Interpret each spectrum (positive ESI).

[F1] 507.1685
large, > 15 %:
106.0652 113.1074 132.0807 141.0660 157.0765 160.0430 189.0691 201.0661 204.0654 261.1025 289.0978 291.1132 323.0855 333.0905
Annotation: Best ion formula, uncertain: C26H27N4O5S+. Another ion of the same compound would help confirm this. RT = 201 s.
Peak formulas, by exact mass: m/z 106.0652 C7H8N+; m/z 113.1074 C6H13N2+; m/z 132.0807 C9H10N+; m/z 141.0660 C6H9N2O2+; m/z 157.0765 C10H9N2+; m/z 160.0430 C6H10NO2S+; m/z 189.0691 C7H13N2O2S+; m/z 204.0654 C11H10NO3+; m/z 323.0855 C18H15N2O2S+ (C8H12N2O3 lost)

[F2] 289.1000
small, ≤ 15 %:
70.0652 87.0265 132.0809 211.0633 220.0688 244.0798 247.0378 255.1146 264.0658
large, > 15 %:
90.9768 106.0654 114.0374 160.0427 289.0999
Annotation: Tentative formulas, best first: C15H17N2O2S+ (64% of fragment height). If right, neutral C15H16N2O2S, [M+H]+. Assuming C15H17N2O2S+: fragments: 244.0798 C14H14NOS+, 160.0427 C6H10NO2S+, 132.0809 C9H10N+, 114.0374 C5H8NS+, 106.0654 C7H8N+, 87.0265 C4H7S+, 70.0652 C4H8N+. RT = 203 s

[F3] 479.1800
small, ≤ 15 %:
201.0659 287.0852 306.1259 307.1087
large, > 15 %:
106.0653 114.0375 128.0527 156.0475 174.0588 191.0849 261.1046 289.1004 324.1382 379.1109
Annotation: Best ion formula, uncertain: C24H28N2NaO7+. Another ion of the same compound would help confirm this. RT = 203 s

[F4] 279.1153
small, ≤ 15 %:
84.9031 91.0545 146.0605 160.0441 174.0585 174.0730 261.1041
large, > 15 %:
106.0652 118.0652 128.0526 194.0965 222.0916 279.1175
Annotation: Low-mass fragments fit 118.0652 C8H8N+, 106.0652 C7H8N+, 91.0545 C7H7+. RT = 203 s

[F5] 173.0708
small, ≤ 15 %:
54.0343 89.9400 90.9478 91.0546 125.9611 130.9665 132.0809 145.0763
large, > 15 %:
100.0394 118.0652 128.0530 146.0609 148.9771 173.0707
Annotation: Best ion formula, uncertain: C10H9N2O+. May be an in-source fragment. Some main peaks are unassigned, so the spectrum may be mixed. RT = 204 s

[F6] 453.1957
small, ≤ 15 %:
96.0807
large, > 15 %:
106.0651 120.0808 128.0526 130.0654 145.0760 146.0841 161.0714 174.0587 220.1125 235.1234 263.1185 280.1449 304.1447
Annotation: Tentative formulas, best first: C24H29N4O3S+ (100% of fragment height). If right, neutral C24H28N4O3S, [M+H]+. Assuming C24H29N4O3S+: fragments: 304.1447 C19H18N3O+, 280.1449 C17H18N3O+, 174.0587 C7H12NO2S+, 161.0714 C9H9N2O+, 145.0760 C9H9N2+, 130.0654 C9H8N+, 128.0526 C6H10NS+, 120.0808 C8H10N+, 106.0651 C7H8N+, 96.0807 C6H10N+. RT = 204 s

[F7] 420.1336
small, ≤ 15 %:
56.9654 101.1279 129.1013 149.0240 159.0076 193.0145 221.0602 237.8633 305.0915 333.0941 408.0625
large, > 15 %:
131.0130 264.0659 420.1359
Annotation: Unassigned. RT = 205 s

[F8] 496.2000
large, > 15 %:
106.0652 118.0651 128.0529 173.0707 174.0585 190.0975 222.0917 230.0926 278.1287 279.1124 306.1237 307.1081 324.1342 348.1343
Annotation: Low-mass fragments fit 118.0651 C8H8N+, 106.0652 C7H8N+. RT = 206 s

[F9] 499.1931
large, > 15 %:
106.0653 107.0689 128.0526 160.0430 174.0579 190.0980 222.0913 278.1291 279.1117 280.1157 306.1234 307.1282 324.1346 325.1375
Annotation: Low-mass fragments fit 106.0653 C7H8N+. RT = 208 s

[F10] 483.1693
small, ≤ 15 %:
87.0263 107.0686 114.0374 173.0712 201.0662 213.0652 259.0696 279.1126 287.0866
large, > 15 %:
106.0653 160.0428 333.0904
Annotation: [M+H]+ of C24H26N4O5S; a weak lead is CC1(C)SC2C(NC(=O)C(NC(=O)C(N)c3ccccc3)c3ccccc3)C(=O)N2C1C(=O)O or something close to it. Class: Peptidomimetics. RT = 210 s.
Chance of each structure for C24H26N4O5S [M+H]+: CC1(C)SC2C(NC(=O)C(NC(=O)C(N)c3ccccc3)c3ccccc3)C(=O)N2C1C(=O)O (0.33); CC1(C)SC2C(NC(=O)C(N)c3ccccc3)C(=O)N2C1C(=O)NC(C(=O)O)c1ccccc1 (0.08); other (0.59)
Peak formulas, by exact mass: m/z 106.0653 C7H8N+; m/z 160.0428 C6H10NO2S+; m/z 173.0712 C10H9N2O+; m/z 333.0904 C16H17N2O4S+ (C8H10N2O lost)

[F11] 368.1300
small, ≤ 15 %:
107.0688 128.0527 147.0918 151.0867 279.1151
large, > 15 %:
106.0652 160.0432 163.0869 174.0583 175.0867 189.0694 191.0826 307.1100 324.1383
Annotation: [M+H]+ of C16H21N3O5S; a weak lead is CC1(C)SC(C(NC(=O)C(N)c2ccccc2)C(=O)O)NC1C(=O)O or something close to it. Class: Carboxylic acids and derivatives. RT = 211 s.
Chance of each structure for C16H21N3O5S [M+H]+: CC1(C)SC(C(NC(=O)C(N)c2ccccc2)C(=O)O)NC1C(=O)O (0.34); other (0.66)
Peak formulas, by exact mass: m/z 106.0652 C7H8N+; m/z 128.0527 C6H10NS+; m/z 147.0918 C9H11N2+; m/z 151.0867 C8H11N2O+; m/z 160.0432 C6H10NO2S+; m/z 163.0869 C9H11N2O+; m/z 174.0583 C7H12NO2S+ (C9H10N2O3 lost); m/z 175.0867 C10H11N2O+ (C6H11NO4S lost); m/z 191.0826 C10H11N2O2+ (C6H11NO3S lost); m/z 307.1100 C15H19N2O3S+ (CH3NO2 lost); m/z 324.1383 C15H22N3O3S+ (CO2 lost)

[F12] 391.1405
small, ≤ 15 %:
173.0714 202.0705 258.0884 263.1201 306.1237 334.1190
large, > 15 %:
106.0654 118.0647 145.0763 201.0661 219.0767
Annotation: Best ion formula, uncertain: C21H19N4O4+. RT = 222 s.
Peak formulas, by exact mass: m/z 106.0654 C7H8N+; m/z 118.0647 C8H8N+; m/z 145.0763 C9H9N2+; m/z 173.0714 C10H9N2O+; m/z 201.0661 C11H9N2O2+ (C10H10N2O2 lost); m/z 219.0767 C11H11N2O3+ (C10H8N2O lost); m/z 306.1237 C18H16N3O2+ (C3H3NO2 lost); m/z 334.1190 C19H16N3O3+ (C2H3NO lost)

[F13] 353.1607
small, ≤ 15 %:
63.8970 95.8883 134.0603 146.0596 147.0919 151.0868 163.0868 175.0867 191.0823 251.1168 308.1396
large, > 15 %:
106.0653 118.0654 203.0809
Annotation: Tentative formulas, best first: C19H21N4O3+ (89% of fragment height). If right, neutral C19H20N4O3, [M+H]+. Assuming C19H21N4O3+: fragments: 203.0809 C11H11N2O2+, 175.0867 C10H11N2O+, 163.0868 C9H11N2O+, 151.0868 C8H11N2O+, 147.0919 C9H11N2+, 118.0654 C8H8N+, 106.0653 C7H8N+. RT = 224 s

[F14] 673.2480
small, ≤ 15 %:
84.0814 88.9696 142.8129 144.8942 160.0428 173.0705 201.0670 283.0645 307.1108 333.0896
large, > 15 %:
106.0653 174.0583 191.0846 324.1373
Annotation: [M+H]+ of C31H40N6O7S2; a weak lead is CC1(C)SC(CNC(=O)C(NC(=O)C(NC(=O)C(N)c2ccccc2)C2NC(C(=O)O)C(C)(C)S2)c2ccccc2)NC1C(=O)O or something close to it. RT = 235 s.
Chance of each structure for C31H40N6O7S2 [M+H]+: CC1(C)SC(CNC(=O)C(NC(=O)C(NC(=O)C(N)c2ccccc2)C2NC(C(=O)O)C(C)(C)S2)c2ccccc2)NC1C(=O)O (0.40); other (0.60)
Peak formulas, by exact mass: m/z 84.0814 C5H10N+; m/z 88.9696 C2HO2S+; m/z 106.0653 C7H8N+; m/z 160.0428 C6H10NO2S+; m/z 173.0705 C10H9N2O+; m/z 174.0583 C7H12NO2S+; m/z 191.0846 C7H15N2O2S+; m/z 201.0670 C11H9N2O2+

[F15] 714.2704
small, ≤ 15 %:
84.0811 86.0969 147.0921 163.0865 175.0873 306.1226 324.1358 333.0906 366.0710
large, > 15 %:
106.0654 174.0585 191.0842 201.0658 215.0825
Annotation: Tentative formulas, best first: C23H48N5O18S+ (100% of fragment height). Low-mass fragments fit 147.0921 C9H11N2+, 106.0654 C7H8N+, 86.0969 C5H12N+, 84.0811 C5H10N+. RT = 238 s

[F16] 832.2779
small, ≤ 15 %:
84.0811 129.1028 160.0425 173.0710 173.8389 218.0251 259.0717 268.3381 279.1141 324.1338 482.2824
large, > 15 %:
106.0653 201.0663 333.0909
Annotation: Low-mass fragments fit 106.0653 C7H8N+, 84.0811 C5H10N+. RT = 240 s

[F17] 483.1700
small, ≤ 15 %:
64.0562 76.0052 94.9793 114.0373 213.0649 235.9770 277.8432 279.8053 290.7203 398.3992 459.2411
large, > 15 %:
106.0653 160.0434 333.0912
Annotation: [M+H]+ of C24H26N4O5S; a weak lead is CC1(C)SC2C(NC(=O)C(NC(=O)C(N)c3ccccc3)c3ccccc3)C(=O)N2C1C(=O)O or something close to it. Class: Peptidomimetics. RT = 240 s.
Chance of each structure for C24H26N4O5S [M+H]+: CC1(C)SC2C(NC(=O)C(NC(=O)C(N)c3ccccc3)c3ccccc3)C(=O)N2C1C(=O)O (0.42); CC1(C)SC2C(NC(=O)C(N)c3ccccc3)C(=O)N2C1C(=O)NC(C(=O)O)c1ccccc1 (0.08); other (0.50)
Peak formulas, by exact mass: m/z 106.0653 C7H8N+; m/z 114.0373 C5H8NS+; m/z 160.0434 C6H10NO2S+; m/z 213.0649 C4H13N4O4S+; m/z 333.0912 C16H17N2O4S+ (C8H10N2O lost)

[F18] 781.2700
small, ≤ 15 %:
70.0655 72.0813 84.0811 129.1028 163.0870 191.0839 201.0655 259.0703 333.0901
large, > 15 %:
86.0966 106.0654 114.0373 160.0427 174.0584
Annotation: Best ion formula, uncertain: C39H42N4NaO12+. Another ion of the same compound would help confirm this. RT = 279 s.
Peak formulas, by exact mass: m/z 70.0655 C4H8N+; m/z 72.0813 C4H10N+; m/z 84.0811 C5H10N+; m/z 86.0966 C5H12N+; m/z 106.0654 C7H8N+; m/z 129.1028 C6H13N2O+; m/z 163.0870 C9H11N2O+; m/z 201.0655 C11H9N2O2+; m/z 259.0703 C11H12N2NaO4+

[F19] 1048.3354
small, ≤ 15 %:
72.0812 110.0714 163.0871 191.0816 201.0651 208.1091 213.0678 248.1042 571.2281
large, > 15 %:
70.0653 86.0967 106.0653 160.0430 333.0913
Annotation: Best ion formula, uncertain: C48H58N9O12S3+. RT = 290 s.
Chance of each structure for C48H57N9O12S3 [M+H]+: CC1(C)SC(C(NC(=O)C(N)c2ccccc2)C(=O)NC(C(=O)NC(C(=O)NC(C(=O)NC2C(=O)N3C2SC(C)(C)C3C(=O)O)c2ccccc2)C2NC(C(=O)O)C(C)(C)S2)c2ccccc2)NC1C(=O)O (0.24); other (0.76)
Peak formulas, by exact mass: m/z 70.0653 C4H8N+; m/z 72.0812 C4H10N+; m/z 86.0967 C5H12N+; m/z 106.0653 C7H8N+; m/z 110.0714 C5H8N3+; m/z 160.0430 C6H10NO2S+; m/z 163.0871 C9H11N2O+

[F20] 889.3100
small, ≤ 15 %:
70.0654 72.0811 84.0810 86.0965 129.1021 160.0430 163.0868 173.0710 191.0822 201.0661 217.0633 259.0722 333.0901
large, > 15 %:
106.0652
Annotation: Low-mass fragments fit 106.0652 C7H8N+, 86.0965 C5H12N+, 72.0811 C4H10N+, 70.0654 C4H8N+. RT = 292 s

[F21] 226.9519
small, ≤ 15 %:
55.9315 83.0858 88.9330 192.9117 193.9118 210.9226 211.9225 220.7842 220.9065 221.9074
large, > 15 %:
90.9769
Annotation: Reads as inorganic or metal-containing ion. RT = 522 s

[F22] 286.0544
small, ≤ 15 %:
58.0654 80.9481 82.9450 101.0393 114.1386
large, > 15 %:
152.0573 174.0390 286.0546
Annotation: Low-mass fragments fit 101.0393 C8H5+, 58.0654 C3H8N+. RT = 706 s

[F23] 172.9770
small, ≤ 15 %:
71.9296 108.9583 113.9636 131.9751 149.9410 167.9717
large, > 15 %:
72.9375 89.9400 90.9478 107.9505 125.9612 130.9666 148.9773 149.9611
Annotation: Reads as inorganic or metal-containing ion. RT = 732 s

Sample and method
Species: Mus musculus
Instrument: Q Exactive
Preparation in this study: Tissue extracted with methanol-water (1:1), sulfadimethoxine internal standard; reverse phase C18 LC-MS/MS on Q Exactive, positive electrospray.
Extract: methanol-water (1:1)
Method: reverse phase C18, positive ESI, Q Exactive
Project: ABX 3D Mouse Plates 1-16
